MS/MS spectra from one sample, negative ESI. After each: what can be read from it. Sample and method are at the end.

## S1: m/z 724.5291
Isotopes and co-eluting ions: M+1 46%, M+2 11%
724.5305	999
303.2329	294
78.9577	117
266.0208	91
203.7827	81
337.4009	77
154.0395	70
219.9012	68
Tentative composition C41H75NO7P-. This scan alone may not settle the call. tR 831 s.

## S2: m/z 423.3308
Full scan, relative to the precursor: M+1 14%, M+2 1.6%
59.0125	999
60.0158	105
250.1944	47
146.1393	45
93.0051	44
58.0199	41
Tentative composition C25H44NO4-. What was isolated is the M+1 isotope of that ion. tR 123 s.

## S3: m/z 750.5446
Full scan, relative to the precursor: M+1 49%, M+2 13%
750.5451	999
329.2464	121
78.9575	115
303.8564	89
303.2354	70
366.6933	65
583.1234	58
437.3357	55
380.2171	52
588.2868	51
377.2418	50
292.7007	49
Tentative composition C43H77NO7P-. tR 831 s.

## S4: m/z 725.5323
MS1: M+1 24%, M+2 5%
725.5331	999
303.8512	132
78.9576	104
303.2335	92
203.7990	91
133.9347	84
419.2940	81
Tentative composition C41H75NO7P-. What was isolated is the M+1 isotope of that ion. tR 831 s.

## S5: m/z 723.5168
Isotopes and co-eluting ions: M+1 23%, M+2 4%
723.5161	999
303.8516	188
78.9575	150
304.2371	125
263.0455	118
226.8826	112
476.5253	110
Tentative composition C41H73NO7P-. What was isolated is the M+1 isotope of that ion. tR 822 s.

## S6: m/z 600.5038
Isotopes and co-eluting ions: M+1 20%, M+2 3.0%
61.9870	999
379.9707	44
Reads as inorganic or metal-containing ion. Confidence 0.65. tR 842 s.

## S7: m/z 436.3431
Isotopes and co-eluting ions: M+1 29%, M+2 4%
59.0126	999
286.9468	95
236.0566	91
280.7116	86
Tentative composition C26H46NO4-. tR 157 s.

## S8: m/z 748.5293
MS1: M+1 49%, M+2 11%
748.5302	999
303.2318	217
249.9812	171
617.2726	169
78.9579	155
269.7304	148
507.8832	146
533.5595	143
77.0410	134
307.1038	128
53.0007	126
Tentative composition C43H75NO7P-. tR 826 s.

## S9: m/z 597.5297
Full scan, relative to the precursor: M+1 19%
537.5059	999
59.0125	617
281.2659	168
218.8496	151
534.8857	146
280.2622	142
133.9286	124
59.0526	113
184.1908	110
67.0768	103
Composition C36H70NO5-; not identified further. What was isolated is the M+1 isotope of that ion. tR 842 s.

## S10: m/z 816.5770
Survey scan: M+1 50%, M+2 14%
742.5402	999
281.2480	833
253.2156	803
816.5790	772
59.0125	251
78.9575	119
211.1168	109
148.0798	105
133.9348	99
Composition C44H83NO10P-; not identified further. This scan alone may not settle the call. tR 737 s.

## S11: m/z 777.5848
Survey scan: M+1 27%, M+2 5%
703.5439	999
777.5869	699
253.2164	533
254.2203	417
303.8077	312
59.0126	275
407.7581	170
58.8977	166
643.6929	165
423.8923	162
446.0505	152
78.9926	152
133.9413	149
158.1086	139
Tentative composition C42H83NO9P-. What was isolated is the M+1 isotope of that ion. tR 811 s.

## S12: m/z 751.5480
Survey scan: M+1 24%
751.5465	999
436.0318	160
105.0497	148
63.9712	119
Tentative composition C43H77NO7P-. What was isolated is the M+1 isotope of that ion. tR 835 s.

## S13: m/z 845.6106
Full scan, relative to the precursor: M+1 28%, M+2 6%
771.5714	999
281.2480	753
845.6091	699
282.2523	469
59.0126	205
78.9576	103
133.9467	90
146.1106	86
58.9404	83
Composition C46H87NO10P-; not identified further. What was isolated is the M+1 isotope of that ion. tR 835 s.

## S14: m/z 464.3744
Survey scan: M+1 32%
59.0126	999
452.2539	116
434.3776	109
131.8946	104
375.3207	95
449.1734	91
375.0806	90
Tentative composition C28H50NO4-. tR 211 s.

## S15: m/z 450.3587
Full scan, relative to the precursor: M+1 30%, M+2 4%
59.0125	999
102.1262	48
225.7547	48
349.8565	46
Tentative composition C27H48NO4-. tR 156 s.

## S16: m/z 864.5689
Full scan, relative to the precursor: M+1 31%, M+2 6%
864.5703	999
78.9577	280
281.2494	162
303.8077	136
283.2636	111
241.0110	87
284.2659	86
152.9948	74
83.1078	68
Composition C45H84O13P-; not identified further. What was isolated is the M+1 isotope of that ion. tR 803 s.

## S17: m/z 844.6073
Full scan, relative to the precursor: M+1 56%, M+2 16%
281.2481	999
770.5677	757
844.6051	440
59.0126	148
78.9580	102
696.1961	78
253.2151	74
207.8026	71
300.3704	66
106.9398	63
Tentative composition C46H87NO10P-. The call may need more than this one scan. tR 835 s.

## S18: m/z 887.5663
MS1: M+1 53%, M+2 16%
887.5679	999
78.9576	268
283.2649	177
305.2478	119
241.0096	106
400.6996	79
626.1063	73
Composition C47H84O13P-; not identified further. This scan alone may not settle the call. tR 786 s.

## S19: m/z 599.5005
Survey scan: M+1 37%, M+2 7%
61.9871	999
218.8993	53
Reads as inorganic or metal-containing ion. Confidence 0.65. tR 842 s.

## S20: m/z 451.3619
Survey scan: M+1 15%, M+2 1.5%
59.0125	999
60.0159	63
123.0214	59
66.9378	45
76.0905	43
Tentative composition C27H48NO4-. What was isolated is the M+1 isotope of that ion. tR 157 s.

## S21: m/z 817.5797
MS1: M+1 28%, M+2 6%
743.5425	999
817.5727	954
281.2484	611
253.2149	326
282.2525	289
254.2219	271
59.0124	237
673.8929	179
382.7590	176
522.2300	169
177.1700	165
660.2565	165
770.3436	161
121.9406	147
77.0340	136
Composition C44H83NO10P-; not identified further. What was isolated is the M+1 isotope of that ion. tR 739 s.

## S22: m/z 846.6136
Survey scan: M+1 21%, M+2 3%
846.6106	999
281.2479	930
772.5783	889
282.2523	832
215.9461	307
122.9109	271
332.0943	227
Tentative composition C46H87NO10P-. What was isolated is the M+2 isotope of that ion. tR 839 s.

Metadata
Organism or sample type: Mus musculus
Acquired on: Thermo Q Exactive HF hybrid Orbitrap
Preparation in this study: Lipid extraction (Vorkas method), resolubilised in isopropanol:acetonitrile:water; UPLC on CSH-C18, polarity-switching data-dependent MS/MS on Q Exactive HF, LipidBlast identification.
This injection: material: Cultured cells; treatment: vehicle; vehicle: Vehicle; chromatography: HILIC; WatersTM CSH-C18 (2.1 x100 mm, 1.7 μm)
Dataset: Targeting Pancreatic Cancer Metabolic Dependencies through Glutamine Antagonism (Lipidomics mus musculus)
